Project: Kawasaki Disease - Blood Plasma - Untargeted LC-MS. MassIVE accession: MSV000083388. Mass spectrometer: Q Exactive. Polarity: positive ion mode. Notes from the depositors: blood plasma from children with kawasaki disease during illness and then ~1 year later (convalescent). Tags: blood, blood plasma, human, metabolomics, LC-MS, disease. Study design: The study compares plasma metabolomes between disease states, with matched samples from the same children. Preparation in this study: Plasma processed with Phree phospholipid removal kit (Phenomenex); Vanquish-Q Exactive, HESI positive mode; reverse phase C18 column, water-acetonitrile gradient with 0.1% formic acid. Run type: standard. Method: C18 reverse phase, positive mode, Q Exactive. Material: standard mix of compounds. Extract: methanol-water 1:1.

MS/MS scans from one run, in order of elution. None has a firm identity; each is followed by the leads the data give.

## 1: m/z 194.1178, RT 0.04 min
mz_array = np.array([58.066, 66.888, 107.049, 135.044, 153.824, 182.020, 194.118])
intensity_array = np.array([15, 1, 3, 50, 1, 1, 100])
ion = ["C3H8N+", "", "C7H7O+ (C4H9NO lost)", "C8H7O2+ (C3H9N lost)", "", "", "C11H16NO2+ precursor"]
-> [M]+ of C11H16NO2; best candidate, uncertain: (4-carboxyphenyl)methyl-trimethylazanium, C[N+](C)(C)Cc1ccc(C(=O)O)cc1.
Candidates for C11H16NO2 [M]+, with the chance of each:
  (4-carboxyphenyl)methyl-trimethylazanium, C[N+](C)(C)Cc1ccc(C(=O)O)cc1 (58%)
  (3-carboxyphenyl)methyl-trimethylazanium, C[N+](C)(C)Cc1cccc(C(=O)O)c1 (6%)
  something else (36%)

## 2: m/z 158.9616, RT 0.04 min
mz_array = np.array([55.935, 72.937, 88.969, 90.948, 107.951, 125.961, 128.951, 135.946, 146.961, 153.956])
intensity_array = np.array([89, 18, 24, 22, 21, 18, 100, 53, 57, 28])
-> Reads as inorganic or metal-containing ion.

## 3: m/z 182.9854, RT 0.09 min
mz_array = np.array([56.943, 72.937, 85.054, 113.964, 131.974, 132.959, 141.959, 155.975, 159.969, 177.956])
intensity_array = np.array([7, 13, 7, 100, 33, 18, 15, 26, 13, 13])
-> Reads as inorganic or metal-containing ion.

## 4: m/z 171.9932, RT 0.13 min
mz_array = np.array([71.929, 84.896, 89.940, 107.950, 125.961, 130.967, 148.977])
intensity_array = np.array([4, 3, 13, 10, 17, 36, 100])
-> Reads as inorganic or metal-containing ion.

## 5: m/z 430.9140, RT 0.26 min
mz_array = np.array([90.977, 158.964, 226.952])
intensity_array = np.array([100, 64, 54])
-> Likely salt cluster ion: C6H6O12Na7+.

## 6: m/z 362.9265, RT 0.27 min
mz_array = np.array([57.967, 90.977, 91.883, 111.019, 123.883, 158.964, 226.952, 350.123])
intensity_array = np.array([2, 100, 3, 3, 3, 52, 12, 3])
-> Likely salt cluster ion: C5H5O10Na6+.

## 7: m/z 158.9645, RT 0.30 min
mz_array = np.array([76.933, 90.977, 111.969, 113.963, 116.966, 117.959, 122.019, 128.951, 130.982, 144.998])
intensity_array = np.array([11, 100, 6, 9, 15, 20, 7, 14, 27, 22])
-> Reads as inorganic or metal-containing ion.

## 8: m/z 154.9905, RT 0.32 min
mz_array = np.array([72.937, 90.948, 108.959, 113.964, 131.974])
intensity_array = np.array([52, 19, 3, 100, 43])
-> Reads as inorganic or metal-containing ion.

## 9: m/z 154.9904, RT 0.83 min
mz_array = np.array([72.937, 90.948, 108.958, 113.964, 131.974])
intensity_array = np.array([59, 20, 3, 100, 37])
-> Reads as inorganic or metal-containing ion.

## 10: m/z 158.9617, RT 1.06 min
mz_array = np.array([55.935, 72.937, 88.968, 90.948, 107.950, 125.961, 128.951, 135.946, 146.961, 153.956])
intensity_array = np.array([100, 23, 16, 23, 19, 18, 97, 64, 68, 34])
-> Reads as inorganic or metal-containing ion.

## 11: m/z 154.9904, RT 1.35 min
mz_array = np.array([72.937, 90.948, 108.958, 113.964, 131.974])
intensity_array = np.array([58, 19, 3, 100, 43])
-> Reads as inorganic or metal-containing ion.

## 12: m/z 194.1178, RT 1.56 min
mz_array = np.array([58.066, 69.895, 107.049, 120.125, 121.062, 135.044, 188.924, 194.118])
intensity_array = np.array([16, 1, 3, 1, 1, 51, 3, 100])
ion = ["C3H8N+", "", "C7H7O+ (C4H9NO lost)", "", "", "C8H7O2+ (C3H9N lost)", "", "C11H16NO2+ precursor"]
-> [M]+ of C11H16NO2; best candidate, uncertain: (4-carboxyphenyl)methyl-trimethylazanium, C[N+](C)(C)Cc1ccc(C(=O)O)cc1.
Candidates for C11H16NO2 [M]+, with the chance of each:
  (4-carboxyphenyl)methyl-trimethylazanium, C[N+](C)(C)Cc1ccc(C(=O)O)cc1 (58%)
  (3-carboxyphenyl)methyl-trimethylazanium, C[N+](C)(C)Cc1cccc(C(=O)O)c1 (6%)
  something else (36%)

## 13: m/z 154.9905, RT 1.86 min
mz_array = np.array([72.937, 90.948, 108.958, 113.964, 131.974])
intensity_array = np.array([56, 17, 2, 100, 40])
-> Reads as inorganic or metal-containing ion.

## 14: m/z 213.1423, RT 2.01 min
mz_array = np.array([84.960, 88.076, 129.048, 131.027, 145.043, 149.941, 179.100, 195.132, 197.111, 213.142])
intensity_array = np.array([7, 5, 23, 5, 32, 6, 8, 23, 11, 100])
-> Neutral losses: H2O to 195.132.

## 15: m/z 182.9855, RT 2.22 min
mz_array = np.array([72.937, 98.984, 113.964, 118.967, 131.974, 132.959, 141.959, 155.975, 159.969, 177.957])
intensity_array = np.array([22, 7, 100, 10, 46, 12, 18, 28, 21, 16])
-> Reads as inorganic or metal-containing ion.

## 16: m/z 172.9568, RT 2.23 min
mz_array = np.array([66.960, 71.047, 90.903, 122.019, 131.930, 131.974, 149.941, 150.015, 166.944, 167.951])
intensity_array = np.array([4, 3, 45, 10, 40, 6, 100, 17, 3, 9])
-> Reads as inorganic or metal-containing ion.

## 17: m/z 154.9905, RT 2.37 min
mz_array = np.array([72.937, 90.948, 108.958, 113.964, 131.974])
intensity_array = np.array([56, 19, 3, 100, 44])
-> Reads as inorganic or metal-containing ion.

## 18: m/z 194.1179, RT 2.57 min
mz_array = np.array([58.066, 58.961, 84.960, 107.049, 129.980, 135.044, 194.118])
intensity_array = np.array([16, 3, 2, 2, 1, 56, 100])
ion = ["C3H8N+", "", "", "", "", "C8H7O2+ (C3H9N lost)", "C11H16NO2+ precursor"]
-> [M]+ of C11H16NO2; best candidate, uncertain: (4-carboxyphenyl)methyl-trimethylazanium, C[N+](C)(C)Cc1ccc(C(=O)O)cc1.
Candidates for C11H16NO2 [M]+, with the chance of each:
  (4-carboxyphenyl)methyl-trimethylazanium, C[N+](C)(C)Cc1ccc(C(=O)O)cc1 (58%)
  (3-carboxyphenyl)methyl-trimethylazanium, C[N+](C)(C)Cc1cccc(C(=O)O)c1 (6%)
  something else (36%)

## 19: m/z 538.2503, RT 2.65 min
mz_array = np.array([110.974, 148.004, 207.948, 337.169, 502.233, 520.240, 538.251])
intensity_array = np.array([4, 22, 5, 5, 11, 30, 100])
ion = ["", "C4H3FNO4+", "", "", "", "C30H32F2N3O3+ (H2O lost)", "C30H34F2N3O4+ precursor"]
-> Ion formula probably C30H34F2N3O4+. This scan alone may not settle the call.
Candidates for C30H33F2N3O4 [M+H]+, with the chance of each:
  Cc1cccc(C(F)F)c1Oc1ccc(C(C)(C)O)cc1-c1cn(C)c(=O)c2[nH]c(C(=O)NC(C)(C)C)cc12 (10%)
  CC(C)(O)c1ccc(CN2CCC(c3ccc4ncc(C5CCC(=O)NC5=O)cc4c3F)C(C)(O)C2)cc1F (3%)
  something else (87%)

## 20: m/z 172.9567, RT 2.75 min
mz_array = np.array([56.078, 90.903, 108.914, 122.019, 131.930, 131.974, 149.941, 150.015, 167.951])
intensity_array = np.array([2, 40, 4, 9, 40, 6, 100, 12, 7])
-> Reads as inorganic or metal-containing ion.

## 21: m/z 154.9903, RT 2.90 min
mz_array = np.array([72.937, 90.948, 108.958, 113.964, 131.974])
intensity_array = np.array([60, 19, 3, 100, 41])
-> Reads as inorganic or metal-containing ion.

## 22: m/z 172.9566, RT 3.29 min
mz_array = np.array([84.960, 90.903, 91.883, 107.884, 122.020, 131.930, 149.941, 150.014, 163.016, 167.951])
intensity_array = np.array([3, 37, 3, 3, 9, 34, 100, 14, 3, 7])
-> Reads as inorganic or metal-containing ion.

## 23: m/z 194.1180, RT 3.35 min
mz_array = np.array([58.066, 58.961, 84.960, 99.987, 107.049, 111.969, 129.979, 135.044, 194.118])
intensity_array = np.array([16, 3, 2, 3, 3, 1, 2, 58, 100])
ion = ["C3H8N+", "", "", "", "C7H7O+ (C4H9NO lost)", "", "", "C8H7O2+ (C3H9N lost)", "C11H16NO2+ precursor"]
-> [M]+ of C11H16NO2; best candidate, uncertain: (4-carboxyphenyl)methyl-trimethylazanium, C[N+](C)(C)Cc1ccc(C(=O)O)cc1.
Candidates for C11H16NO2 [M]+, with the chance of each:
  (4-carboxyphenyl)methyl-trimethylazanium, C[N+](C)(C)Cc1ccc(C(=O)O)cc1 (57%)
  (3-carboxyphenyl)methyl-trimethylazanium, C[N+](C)(C)Cc1cccc(C(=O)O)c1 (6%)
  something else (37%)

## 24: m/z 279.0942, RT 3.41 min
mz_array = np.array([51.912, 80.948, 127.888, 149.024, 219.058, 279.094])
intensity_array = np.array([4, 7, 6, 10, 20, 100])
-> Ion formula probably C18H16OP+. This scan alone may not settle the call.

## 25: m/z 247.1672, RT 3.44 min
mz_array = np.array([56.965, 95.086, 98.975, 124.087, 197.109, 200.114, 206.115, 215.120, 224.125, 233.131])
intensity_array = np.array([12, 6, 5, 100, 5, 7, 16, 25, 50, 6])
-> Possibly a dimer of the ion at 124.087.

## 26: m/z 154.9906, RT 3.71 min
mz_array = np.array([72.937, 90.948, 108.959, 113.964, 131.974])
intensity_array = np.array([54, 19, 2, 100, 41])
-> Reads as inorganic or metal-containing ion.

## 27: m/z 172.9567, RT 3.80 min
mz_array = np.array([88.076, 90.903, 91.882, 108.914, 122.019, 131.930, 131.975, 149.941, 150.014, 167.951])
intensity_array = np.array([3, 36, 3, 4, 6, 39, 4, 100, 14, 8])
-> Reads as inorganic or metal-containing ion.

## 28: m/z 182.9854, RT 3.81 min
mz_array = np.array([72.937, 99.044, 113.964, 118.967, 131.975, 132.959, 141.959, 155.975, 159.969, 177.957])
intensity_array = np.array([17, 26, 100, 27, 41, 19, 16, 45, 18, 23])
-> Reads as inorganic or metal-containing ion.

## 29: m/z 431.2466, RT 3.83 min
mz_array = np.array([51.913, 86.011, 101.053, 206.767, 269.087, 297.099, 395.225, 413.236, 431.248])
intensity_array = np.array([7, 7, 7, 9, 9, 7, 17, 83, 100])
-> Formula candidates: C22H39O6S+, score 0.24; C25H36ClN2O2+, score 0.13. Neutral losses: H2O to 413.236, 2 H2O to 395.225.

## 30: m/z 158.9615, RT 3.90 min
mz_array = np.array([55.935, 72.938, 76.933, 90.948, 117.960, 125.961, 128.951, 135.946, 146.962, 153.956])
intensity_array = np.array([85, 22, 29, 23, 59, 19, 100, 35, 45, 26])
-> Reads as inorganic or metal-containing ion.
